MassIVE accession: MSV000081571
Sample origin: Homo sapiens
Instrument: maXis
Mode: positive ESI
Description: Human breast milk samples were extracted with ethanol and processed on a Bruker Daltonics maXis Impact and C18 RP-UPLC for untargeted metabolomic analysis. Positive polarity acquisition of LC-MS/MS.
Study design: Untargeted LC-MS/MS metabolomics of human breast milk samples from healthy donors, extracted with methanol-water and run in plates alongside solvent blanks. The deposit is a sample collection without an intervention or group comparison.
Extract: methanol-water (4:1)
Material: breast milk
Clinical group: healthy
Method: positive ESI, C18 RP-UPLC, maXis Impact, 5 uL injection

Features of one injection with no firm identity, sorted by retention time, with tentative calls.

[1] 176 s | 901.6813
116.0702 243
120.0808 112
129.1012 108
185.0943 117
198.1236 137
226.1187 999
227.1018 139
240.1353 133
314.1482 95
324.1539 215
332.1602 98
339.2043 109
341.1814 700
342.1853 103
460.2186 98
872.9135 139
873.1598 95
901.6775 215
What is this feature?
Fragments with one fitting formula: 120.0808 C8H10N+, 116.0702 C5H10NO2+. Formula: undetermined. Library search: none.

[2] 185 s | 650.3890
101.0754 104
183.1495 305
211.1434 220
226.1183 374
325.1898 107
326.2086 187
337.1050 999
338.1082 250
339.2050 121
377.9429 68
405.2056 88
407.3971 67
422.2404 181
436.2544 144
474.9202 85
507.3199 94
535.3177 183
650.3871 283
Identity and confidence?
Likely formula C31H51N7O8 ([M+H]+, ion C31H52N7O8+). This scan alone may not settle the call. (p = 0.86).
Peak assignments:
211.1434 = C11H19N2O2+
325.1898 = C20H25N2O2+
422.2404 = C20H32N5O5+
436.2544 = C21H34N5O5+
650.3871 = precursor

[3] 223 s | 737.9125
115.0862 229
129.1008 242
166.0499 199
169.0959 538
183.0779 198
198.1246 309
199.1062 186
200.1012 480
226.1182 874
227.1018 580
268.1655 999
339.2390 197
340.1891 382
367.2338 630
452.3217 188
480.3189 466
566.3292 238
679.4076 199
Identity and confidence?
Fragments with one fitting formula: 115.0862 C5H11N2O+. Formula: undetermined. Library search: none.

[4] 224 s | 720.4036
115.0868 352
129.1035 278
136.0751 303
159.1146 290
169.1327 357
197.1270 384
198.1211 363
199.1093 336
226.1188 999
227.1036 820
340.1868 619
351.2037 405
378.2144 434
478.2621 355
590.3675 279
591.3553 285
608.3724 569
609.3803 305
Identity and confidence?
Fragments with one fitting formula: 115.0868 C5H11N2O+. Formula: undetermined. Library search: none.

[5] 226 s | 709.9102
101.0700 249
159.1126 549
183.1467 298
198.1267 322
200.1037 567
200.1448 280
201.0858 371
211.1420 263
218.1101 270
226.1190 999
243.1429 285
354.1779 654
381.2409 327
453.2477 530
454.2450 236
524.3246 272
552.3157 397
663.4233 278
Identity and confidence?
Fragments with one fitting formula: 101.0700 C4H9N2O+. Formula: undetermined. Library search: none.

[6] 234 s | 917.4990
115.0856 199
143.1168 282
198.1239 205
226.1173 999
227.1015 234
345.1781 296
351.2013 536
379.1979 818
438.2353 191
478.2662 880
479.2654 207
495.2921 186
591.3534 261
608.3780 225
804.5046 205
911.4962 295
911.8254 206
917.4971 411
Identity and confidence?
Fragments with one fitting formula: 115.0856 C5H11N2O+. Formula: undetermined. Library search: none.

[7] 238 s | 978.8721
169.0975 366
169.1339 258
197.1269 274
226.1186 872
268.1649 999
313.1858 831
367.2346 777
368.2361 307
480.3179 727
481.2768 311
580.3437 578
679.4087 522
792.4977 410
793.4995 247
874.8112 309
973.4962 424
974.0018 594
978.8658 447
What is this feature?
Fragments with one fitting formula: 169.1339 C9H17N2O+. Formula: undetermined. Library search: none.

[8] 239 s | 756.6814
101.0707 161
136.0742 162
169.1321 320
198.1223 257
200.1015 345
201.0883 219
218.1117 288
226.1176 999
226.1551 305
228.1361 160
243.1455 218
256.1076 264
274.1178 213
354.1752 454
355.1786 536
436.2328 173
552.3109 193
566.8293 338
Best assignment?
Fragments with one fitting formula: 101.0707 C4H9N2O+. Formula: undetermined. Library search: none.

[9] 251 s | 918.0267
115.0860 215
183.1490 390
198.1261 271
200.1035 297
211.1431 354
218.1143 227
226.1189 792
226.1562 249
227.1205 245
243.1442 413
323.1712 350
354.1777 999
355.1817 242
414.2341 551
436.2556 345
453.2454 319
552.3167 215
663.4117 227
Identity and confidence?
Fragments with one fitting formula: 115.0860 C5H11N2O+. Formula: undetermined. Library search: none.

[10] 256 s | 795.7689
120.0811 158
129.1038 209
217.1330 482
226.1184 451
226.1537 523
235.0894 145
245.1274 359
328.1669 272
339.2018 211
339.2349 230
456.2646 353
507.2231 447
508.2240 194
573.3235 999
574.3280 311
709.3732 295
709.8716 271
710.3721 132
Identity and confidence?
Fragments with one fitting formula: 120.0811 C8H10N+. Often a marker: 120.0811 (phenylalanine immonium); isomers are possible. Formula: undetermined. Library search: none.

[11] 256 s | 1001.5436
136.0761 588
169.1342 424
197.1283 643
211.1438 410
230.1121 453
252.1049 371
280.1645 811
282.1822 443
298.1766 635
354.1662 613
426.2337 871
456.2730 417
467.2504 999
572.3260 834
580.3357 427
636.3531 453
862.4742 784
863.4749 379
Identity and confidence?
Fragments with one fitting formula: 169.1342 C9H17N2O+, 136.0761 C8H10NO+. Often a marker: 136.0761 (tyrosine immonium); isomers are possible. Formula: undetermined. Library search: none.

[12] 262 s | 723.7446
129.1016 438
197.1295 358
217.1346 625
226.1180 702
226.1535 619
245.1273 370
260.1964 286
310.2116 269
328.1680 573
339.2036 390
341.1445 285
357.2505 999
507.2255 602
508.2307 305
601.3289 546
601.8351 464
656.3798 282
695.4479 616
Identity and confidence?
Formula: undetermined. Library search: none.

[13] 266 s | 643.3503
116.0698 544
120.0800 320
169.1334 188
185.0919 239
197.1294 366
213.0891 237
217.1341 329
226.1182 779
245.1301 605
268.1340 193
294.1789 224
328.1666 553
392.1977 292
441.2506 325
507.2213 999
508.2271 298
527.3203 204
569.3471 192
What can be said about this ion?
Precursor loses C2H2O3 to 569.3471. Fragments with one fitting formula: 120.0800 C8H10N+, 116.0698 C5H10NO2+. Often a marker: 120.0800 (phenylalanine immonium); isomers are possible. Formula: undetermined. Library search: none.

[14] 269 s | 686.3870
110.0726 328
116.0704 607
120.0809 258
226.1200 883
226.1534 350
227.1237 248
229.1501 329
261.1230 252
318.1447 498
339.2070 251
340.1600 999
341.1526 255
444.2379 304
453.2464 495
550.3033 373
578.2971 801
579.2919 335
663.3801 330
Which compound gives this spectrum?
Fragments with one fitting formula: 120.0809 C8H10N+, 116.0704 C5H10NO2+. Often a marker: 120.0809 (phenylalanine immonium); isomers are possible. Formula: undetermined. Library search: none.

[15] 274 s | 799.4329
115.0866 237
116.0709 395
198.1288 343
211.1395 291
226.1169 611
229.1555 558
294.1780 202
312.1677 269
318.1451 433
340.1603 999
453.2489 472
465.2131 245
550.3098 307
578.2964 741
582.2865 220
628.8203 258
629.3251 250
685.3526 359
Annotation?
Fragments with one fitting formula: 116.0709 C5H10NO2+, 115.0866 C5H11N2O+. Formula: undetermined. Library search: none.

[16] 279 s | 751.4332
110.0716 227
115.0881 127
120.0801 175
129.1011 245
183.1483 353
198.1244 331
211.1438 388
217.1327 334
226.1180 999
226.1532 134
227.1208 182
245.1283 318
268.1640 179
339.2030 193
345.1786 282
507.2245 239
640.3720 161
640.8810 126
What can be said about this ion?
Fragments with one fitting formula: 120.0801 C8H10N+. Often a marker: 120.0801 (phenylalanine immonium); isomers are possible. Formula: undetermined. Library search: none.

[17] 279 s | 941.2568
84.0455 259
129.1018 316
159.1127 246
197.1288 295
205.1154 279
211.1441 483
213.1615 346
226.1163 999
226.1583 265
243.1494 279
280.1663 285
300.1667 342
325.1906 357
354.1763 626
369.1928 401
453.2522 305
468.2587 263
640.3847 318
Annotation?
Fragments with one fitting formula: 159.1127 C7H15N2O2+. Formula: undetermined. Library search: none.

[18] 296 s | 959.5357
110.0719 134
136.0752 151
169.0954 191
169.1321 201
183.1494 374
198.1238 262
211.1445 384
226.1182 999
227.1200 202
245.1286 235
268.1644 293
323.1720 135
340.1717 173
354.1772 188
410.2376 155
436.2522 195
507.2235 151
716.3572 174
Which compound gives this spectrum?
Formula: undetermined. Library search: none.

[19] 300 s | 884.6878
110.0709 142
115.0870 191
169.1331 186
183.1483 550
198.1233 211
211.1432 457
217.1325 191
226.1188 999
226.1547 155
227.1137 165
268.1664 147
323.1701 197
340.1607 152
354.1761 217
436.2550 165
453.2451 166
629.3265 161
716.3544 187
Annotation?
Fragments with one fitting formula: 115.0870 C5H11N2O+, 110.0709 C5H8N3+. Formula: undetermined. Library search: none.

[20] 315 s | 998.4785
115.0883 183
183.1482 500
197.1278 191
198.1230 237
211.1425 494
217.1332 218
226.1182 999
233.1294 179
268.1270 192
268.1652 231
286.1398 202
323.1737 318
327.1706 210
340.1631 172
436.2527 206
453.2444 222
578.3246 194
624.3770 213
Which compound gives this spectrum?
Formula: undetermined. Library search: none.
